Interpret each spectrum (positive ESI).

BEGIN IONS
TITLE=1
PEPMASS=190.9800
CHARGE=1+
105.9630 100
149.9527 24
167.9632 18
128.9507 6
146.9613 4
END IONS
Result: Reads as inorganic or metal-containing ion. Eluted at 0.3 min.

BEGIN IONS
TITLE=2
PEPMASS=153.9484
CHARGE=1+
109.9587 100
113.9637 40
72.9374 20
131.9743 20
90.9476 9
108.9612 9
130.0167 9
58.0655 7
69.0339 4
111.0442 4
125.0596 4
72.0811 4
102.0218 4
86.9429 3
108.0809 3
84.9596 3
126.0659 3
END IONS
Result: Reads as inorganic or metal-containing ion. Eluted at 0.3 min.

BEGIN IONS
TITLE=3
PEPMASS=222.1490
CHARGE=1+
73.0286 100 C3H5O2+ (loss of C10H15N)
84.9599 56
89.0600 55
119.0491 36 C8H7O+ (loss of C5H13NO)
222.1501 33 C13H20NO2+ (precursor)
58.0655 32 C3H8N+ (loss of C10H12O2)
163.0755 18 C10H11O2+ (loss of C3H9N)
178.1233 16 C11H16NO+ (loss of C2H4O)
149.0242 15
133.0862 15
208.9563 12
194.9043 12
153.9799 9
135.0444 8 C8H7O2+ (loss of C5H13N)
105.9622 8
199.9912 8
102.9699 8
90.9764 8
212.9164 7
118.1519 7
91.0541 7 C7H7+ (loss of C6H13NO2)
51.9325 5
END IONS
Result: Ion formula probably C13H20NO2+. Eluted at 0.3 min.

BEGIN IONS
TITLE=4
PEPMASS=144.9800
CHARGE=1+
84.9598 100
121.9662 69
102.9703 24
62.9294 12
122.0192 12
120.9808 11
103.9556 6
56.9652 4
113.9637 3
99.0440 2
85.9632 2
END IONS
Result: Reads as inorganic or metal-containing ion. Eluted at 0.3 min.

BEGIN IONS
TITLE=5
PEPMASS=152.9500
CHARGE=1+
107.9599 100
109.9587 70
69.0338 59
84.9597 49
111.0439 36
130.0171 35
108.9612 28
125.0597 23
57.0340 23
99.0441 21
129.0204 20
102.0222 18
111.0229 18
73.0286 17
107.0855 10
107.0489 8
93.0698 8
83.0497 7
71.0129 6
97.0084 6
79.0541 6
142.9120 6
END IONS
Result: No confident match or formula. Eluted at 0.3 min.

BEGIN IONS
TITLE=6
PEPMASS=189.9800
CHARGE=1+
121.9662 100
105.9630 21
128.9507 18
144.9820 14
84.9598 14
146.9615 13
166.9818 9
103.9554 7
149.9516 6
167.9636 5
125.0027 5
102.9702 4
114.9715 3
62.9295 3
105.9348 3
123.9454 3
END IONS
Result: Reads as inorganic or metal-containing ion. Eluted at 0.3 min.

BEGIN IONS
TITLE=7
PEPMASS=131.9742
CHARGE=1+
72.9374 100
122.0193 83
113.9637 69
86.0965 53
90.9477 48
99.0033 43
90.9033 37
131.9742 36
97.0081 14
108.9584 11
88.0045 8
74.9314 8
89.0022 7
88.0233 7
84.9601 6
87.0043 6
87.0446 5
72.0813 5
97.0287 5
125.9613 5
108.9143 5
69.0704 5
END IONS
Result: Reads as iron adduct ion (FeC2H6NO2+). Eluted at 0.4 min.

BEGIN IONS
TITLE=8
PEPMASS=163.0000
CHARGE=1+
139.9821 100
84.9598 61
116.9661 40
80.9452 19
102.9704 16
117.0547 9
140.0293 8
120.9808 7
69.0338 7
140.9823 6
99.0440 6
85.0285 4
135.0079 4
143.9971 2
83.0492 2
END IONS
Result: Reads as inorganic or metal-containing ion. Eluted at 0.5 min.

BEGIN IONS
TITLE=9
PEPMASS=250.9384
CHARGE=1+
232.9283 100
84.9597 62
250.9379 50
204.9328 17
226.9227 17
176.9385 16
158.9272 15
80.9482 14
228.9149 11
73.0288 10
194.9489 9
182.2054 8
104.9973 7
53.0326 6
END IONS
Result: Reads as inorganic or metal-containing ion. Eluted at 1.1 min.

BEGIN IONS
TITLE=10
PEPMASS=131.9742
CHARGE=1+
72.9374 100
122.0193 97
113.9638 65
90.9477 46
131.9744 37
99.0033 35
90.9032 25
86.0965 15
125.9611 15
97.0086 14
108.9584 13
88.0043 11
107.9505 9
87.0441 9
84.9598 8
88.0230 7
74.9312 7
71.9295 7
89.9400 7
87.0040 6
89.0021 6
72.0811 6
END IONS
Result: Reads as inorganic or metal-containing ion. Eluted at 1.2 min.

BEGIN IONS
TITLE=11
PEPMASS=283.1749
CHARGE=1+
89.0599 100 C4H9O2+ (loss of C8H18O5)
73.0288 46 C3H5O2+
133.0861 39 C6H13O3+ (loss of C6H14O4)
239.1484 22 C10H23O6+ (loss of C2H4O)
184.8893 12
87.0442 11 C4H7O2+ (loss of C8H20O5)
231.9009 7
82.9450 7
242.2858 6
272.1358 6
208.8864 6
END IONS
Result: Tentatively Hexaethylene glycol, OCCOCCOCCOCCOCCOCCO (C12H26O7, [M+H]+). Likely class: Organooxygen compounds. Eluted at 6.0 min.
Structure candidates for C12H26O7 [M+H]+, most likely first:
  Hexaethylene glycol, OCCOCCOCCOCCOCCOCCO (59%)
  something else (41%)

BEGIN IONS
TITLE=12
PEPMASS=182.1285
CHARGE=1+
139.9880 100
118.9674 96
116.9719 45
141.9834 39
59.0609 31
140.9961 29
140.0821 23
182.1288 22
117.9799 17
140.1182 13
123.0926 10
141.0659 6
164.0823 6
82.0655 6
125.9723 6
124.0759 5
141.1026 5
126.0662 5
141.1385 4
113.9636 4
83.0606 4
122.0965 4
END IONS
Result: The ion is C9H16N3O+. This ion alone may not settle the call. Some main peaks are unassigned, so the spectrum may be mixed. Eluted at 7.4 min.

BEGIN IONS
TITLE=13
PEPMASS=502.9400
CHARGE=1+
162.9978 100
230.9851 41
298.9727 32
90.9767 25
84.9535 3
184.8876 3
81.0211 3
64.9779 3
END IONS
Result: Reads as inorganic or metal-containing ion. Eluted at 7.7 min.

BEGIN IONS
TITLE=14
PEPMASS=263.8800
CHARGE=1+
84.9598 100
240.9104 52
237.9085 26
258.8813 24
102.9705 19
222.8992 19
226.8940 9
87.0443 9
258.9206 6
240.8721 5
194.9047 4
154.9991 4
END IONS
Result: Reads as inorganic or metal-containing ion. Eluted at 8.4 min.

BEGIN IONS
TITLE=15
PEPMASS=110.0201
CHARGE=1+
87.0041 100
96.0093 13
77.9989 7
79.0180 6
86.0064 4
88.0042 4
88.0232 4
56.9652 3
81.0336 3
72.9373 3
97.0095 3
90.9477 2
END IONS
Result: Reads as magnesium adduct ion (MgC2H4N3O+). A better scan would help confirm this. Eluted at 8.9 min.

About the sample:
Mass spectrometer: Q Exactive
Study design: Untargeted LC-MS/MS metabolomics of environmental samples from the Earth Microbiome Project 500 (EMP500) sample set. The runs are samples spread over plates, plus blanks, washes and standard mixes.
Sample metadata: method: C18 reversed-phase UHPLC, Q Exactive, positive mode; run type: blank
Dataset: EMP 500 Metabolomics
Accession: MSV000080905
